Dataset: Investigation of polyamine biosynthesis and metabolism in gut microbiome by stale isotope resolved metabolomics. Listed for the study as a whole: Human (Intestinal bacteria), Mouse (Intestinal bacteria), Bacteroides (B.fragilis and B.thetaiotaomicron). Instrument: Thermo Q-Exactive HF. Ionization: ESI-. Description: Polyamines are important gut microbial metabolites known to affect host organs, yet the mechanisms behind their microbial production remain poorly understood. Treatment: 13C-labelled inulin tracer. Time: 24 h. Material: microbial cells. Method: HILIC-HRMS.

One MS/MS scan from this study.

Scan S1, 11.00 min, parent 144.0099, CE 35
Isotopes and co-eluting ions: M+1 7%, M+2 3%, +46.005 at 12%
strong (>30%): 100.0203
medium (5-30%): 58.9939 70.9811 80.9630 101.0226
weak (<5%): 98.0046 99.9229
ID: Best ion formula, uncertain: C5H3FNO3-. Estimated probability 0.57.
Peak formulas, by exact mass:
- 100.0203 C4H3FNO-
- 98.0046 C4HFNO-
- 58.9939 C2FO-
